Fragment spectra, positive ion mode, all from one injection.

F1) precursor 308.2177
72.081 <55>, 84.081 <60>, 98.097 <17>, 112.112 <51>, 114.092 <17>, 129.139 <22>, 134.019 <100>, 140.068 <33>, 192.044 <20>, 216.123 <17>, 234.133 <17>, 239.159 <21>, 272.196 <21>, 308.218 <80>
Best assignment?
Likely formula C13H29N3O5 ([M+H]+, ion C13H30N3O5+). A better scan would help confirm this. (p = 0.86). RT = 0.3 min.
Peak assignments: 72.081 C4H10N+; 84.081 C5H10N+; 98.097 C6H12N+; 112.112 C7H14N+; 114.092 C6H12NO+; 129.139 C7H17N2+; 272.196 C13H26N3O3+; 308.218 C13H30N3O5+ precursor

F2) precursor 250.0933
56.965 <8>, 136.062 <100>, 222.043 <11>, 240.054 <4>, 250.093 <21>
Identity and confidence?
Formula: undetermined. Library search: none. RT = 0.7 min

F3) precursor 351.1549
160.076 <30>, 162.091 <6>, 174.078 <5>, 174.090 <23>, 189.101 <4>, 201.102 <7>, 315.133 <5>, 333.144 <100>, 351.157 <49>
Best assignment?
Best ion formula, uncertain: C17H23N2O6+. (p = 0.56). RT = 0.7 min.
Peak assignments: 160.076 C10H10NO+; 162.091 C10H12NO+; 315.133 C17H19N2O4+; 333.144 C17H21N2O5+; 351.157 C17H23N2O6+ precursor

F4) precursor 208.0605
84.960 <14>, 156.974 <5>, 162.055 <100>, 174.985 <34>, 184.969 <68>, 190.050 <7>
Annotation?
Likely formula C10H9NO4 ([M+H]+, ion C10H10NO4+). Much of the strong signal is not assigned to this ion. RT = 2.3 min

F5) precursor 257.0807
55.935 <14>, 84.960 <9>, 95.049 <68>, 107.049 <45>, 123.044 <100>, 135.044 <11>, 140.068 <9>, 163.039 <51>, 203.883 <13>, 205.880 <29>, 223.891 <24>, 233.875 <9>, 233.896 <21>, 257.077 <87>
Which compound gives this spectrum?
Candidate ion formulas, none certain: C15H13O4+ 0.80. Top candidate: [M+H]+ of C15H12O4. Under C15H13O4+: main product ions: 163.039 C9H7O3+, 135.044 C8H7O2+, 123.044 C7H7O2+, 107.049 C7H7O+, 95.049 C6H7O+. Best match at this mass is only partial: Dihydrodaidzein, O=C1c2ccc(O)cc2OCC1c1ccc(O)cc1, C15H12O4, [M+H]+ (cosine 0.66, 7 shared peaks). RT = 3.5 min

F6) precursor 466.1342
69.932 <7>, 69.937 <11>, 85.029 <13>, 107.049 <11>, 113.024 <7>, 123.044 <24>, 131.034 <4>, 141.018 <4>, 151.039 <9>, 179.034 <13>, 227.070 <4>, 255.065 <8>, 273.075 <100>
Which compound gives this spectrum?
Likely formula C21H20O11 ([M+NH4]+, ion C21H24NO11+). RT = 3.8 min

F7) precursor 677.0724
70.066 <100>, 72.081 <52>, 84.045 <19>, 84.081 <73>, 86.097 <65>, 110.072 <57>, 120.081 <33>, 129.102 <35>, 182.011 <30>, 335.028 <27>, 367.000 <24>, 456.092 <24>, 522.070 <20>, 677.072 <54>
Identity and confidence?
Best ion formula, uncertain: C29H28Cl3N6O3S2+. (p = 0.52). RT = 4.3 min.
Peak assignments: 70.066 C4H8N+; 72.081 C4H10N+; 84.045 C4H6NO+; 84.081 C5H10N+; 86.097 C5H12N+; 110.072 C5H8N3+; 120.081 C8H10N+; 129.102 C6H13N2O+; 677.072 C29H28Cl3N6O3S2+ precursor

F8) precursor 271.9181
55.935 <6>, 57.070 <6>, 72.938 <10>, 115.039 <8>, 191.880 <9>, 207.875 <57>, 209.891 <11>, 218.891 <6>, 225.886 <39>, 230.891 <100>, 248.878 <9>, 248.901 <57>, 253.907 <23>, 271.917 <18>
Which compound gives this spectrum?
Likely inorganic or metal-containing ion. (p = 0.80). RT = 4.4 min

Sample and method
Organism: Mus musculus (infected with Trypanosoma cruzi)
Acquired on: Q Exactive
Treatment: benznidazole
Health: acute Chagas disease
Material: blood plasma
Latitude and longitude as deposited: 35.19 N, 97.44 W
Method: polar C18, positive mode, Q Exactive
Extract: methanol (100%)
Data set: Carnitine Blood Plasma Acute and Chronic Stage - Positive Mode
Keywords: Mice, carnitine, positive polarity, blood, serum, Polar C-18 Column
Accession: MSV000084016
